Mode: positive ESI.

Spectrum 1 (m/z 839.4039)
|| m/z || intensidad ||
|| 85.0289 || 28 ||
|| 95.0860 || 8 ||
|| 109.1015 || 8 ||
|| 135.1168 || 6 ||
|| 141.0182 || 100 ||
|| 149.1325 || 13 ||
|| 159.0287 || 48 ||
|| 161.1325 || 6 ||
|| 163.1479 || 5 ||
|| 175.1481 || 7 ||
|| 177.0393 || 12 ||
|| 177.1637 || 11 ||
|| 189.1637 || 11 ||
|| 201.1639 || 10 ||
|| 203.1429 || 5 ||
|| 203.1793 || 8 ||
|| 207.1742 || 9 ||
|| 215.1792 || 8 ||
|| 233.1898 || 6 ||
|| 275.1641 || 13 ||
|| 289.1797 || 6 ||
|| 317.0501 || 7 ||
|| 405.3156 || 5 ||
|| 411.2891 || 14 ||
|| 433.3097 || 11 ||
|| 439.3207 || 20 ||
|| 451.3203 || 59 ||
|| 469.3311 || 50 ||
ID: [M+H]+ of C42H62O17; a weak lead is CC1(C(=O)O)CC(=O)C2(C)CCC3(C)C(=CCC4C5(C)CCC(OC6OC(C(=O)O)C(O)C(O)C6OC6OC(C(=O)O)C(O)C(O)C6O)C(C)(CO)C5CCC43C)C2C1 or something close to it. Likely class: Prenol lipids. Observed at 366 s.
Annotated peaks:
  85.0289: C4H5O2+
  95.0860: C7H11+
  109.1015: C8H13+
  135.1168: C10H15+
  141.0182: C6H5O4+
  149.1325: C11H17+
  159.0287: C6H7O5+
  161.1325: C12H17+
  163.1479: C12H19+
  175.1481: C13H19+
  177.0393: C6H9O6+
  177.1637: C13H21+
  189.1637: C14H21+
  201.1639: C15H21+
  203.1429: C14H19O+
  203.1793: C15H23+
  207.1742: C14H23O+
  215.1792: C16H23+
  233.1898: C16H25O+
  275.1641: C17H23O3+
  289.1797: C18H25O3+
  317.0501: C12H13O10+
  405.3156: C29H41O+
  411.2891: C27H39O3+
  433.3097: C30H41O2+
  439.3207: C29H43O3+
  451.3203: C30H43O3+
  469.3311: C30H45O4+
Ranked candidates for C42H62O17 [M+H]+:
  0.33 CC1(C(=O)O)CC(=O)C2(C)CCC3(C)C(=CCC4C5(C)CCC(OC6OC(C(=O)O)C(O)C(O)C6OC6OC(C(=O)O)C(O)C(O)C6O)C(C)(CO)C5CCC43C)C2C1
  0.67 other

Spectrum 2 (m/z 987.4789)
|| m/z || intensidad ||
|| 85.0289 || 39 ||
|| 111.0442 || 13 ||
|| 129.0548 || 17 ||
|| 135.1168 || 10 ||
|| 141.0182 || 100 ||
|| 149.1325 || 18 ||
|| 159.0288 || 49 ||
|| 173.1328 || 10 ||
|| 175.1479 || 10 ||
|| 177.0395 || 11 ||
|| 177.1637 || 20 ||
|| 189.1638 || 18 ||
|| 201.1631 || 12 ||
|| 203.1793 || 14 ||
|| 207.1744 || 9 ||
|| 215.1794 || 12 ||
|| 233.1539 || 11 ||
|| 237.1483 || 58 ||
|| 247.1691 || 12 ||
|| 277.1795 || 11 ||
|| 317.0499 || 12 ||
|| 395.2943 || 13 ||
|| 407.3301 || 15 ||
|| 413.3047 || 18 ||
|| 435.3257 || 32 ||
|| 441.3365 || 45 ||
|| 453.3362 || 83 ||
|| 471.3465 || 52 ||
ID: [M+H]+ of C48H74O21; a weak lead is CC1OC(OC2C(OC3C(OC4CCC5(C)C(CCC6(C)C5CC=C5C7CC(C)(C(=O)O)C(O)CC7(C)CCC56C)C4(C)CO)OC(C(=O)O)C(O)C3O)OC(C(=O)O)C(O)C2O)C(O)C(O)C1O or something close to it. Likely class: Prenol lipids. Observed at 372 s.
Annotated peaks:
  85.0289: C4H5O2+
  111.0442: C6H7O2+
  129.0548: C6H9O3+
  135.1168: C10H15+
  141.0182: C6H5O4+
  149.1325: C11H17+
  159.0288: C6H7O5+
  173.1328: C13H17+
  175.1479: C13H19+
  177.0395: C6H9O6+
  177.1637: C13H21+
  189.1638: C14H21+
  201.1631: C15H21+
  203.1793: C15H23+
  207.1744: C14H23O+
  215.1794: C16H23+
  233.1539: C15H21O2+
  237.1483: C14H21O3+
  247.1691: C16H23O2+
  277.1795: C17H25O3+
  317.0499: C12H13O10+
  395.2943: C27H39O2+
  407.3301: C29H43O+
  413.3047: C27H41O3+
  435.3257: C30H43O2+
  441.3365: C29H45O3+
  453.3362: C30H45O3+
  471.3465: C30H47O4+

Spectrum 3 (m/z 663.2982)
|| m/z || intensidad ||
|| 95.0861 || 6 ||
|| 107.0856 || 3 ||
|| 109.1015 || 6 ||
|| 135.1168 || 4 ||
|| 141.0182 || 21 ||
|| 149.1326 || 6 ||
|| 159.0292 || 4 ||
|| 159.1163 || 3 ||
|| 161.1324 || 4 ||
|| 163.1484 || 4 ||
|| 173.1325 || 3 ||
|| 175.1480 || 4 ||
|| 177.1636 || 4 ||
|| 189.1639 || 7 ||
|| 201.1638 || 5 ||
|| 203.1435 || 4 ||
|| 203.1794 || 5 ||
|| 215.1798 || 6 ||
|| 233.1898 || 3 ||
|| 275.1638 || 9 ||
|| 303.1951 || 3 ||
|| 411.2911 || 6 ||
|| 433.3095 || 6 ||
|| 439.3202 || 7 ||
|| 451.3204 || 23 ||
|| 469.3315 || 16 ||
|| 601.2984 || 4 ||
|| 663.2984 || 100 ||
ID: Ranked ion formulas (unconfirmed): C34H47O13+ (score 0.12, explains 100%). Small ions: 173.1325 C13H17+, 163.1484 C12H19+, 161.1324 C12H17+, 159.1163 C12H15+, 149.1326 C11H17+, 135.1168 C10H15+, 109.1015 C8H13+, 107.0856 C8H11+, 95.0861 C7H11+. Observed at 373 s.

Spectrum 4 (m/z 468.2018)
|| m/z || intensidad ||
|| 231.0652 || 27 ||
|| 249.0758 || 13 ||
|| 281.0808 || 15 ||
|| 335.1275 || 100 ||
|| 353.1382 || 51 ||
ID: Ranked ion formulas (unconfirmed): C26H30NO7+ (score 0.57, explains 80%). The first would be C26H29NO7 as [M+H]+. Assuming C26H30NO7+: fragment formulas: 353.1382 C21H21O5+, 335.1275 C21H19O4+, 281.0808 C17H13O4+, 249.0758 C13H13O5+, 231.0652 C13H11O4+. Observed at 389 s.

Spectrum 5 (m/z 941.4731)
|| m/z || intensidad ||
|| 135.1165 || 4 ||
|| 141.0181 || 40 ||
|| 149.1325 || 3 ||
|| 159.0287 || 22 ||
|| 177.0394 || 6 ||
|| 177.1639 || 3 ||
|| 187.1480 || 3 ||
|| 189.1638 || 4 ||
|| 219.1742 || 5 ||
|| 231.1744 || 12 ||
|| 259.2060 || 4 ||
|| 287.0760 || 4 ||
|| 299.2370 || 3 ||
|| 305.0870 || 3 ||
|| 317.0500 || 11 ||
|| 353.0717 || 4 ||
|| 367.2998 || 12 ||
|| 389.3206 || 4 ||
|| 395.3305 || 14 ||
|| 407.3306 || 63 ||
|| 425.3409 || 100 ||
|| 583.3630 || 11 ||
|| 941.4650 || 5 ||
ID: Ion formula probably C47H73O19+. Observed at 406 s.
Annotated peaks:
  141.0181: C6H5O4+
  159.0287: C6H7O5+
  177.0394: C6H9O6+
  189.1638: C14H21+
  219.1742: C15H23O+
  231.1744: C16H23O+
  317.0500: C12H13O10+
  353.0717: C12H17O12+
  367.2998: C26H39O+
  389.3206: C29H41+
  395.3305: C28H43O+
  407.3306: C29H43O+
  425.3409: C29H45O2+
  583.3630: C35H51O7+
  941.4650: precursor

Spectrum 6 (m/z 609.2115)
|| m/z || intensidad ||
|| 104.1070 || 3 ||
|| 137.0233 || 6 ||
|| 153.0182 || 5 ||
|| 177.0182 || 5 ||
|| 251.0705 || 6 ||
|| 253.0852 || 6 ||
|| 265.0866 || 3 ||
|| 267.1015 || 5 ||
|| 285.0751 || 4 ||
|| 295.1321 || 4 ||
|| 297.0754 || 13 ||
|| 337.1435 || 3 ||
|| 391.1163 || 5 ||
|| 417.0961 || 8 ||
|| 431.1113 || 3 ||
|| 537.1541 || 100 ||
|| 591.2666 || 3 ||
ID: Ranked ion formulas (unconfirmed): C36H33O9+ (score 0.15, explains 93%). Observed at 432 s.

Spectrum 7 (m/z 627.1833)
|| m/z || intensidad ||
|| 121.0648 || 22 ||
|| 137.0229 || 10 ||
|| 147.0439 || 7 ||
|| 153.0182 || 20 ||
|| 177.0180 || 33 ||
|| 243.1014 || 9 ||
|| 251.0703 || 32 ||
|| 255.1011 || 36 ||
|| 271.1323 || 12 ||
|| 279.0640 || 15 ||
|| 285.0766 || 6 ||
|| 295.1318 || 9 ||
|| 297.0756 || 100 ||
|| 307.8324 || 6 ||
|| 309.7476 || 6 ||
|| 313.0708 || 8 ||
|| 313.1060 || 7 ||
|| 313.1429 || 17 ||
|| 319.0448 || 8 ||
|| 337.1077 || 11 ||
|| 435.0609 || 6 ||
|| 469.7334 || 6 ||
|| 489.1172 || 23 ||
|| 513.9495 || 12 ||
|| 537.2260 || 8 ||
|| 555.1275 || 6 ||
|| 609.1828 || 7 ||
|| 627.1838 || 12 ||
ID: Ranked ion formulas (unconfirmed): C28H36O14P+ (score 0.13, explains 92%). Observed at 434 s.

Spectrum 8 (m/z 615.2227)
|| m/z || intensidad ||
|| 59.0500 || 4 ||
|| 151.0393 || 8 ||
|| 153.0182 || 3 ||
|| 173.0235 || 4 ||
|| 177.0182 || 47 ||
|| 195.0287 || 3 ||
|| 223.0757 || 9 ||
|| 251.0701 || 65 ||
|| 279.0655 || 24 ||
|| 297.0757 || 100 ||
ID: Ranked ion formulas (unconfirmed): C23H39N2O17+ (score 0.18, explains 95%); C35H35O10+ (score 0.12, explains 95%). Observed at 434 s.

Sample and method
Organism or sample type: Glycyrrhiza lepidota
Acquired on: Orbitrap Fusion
This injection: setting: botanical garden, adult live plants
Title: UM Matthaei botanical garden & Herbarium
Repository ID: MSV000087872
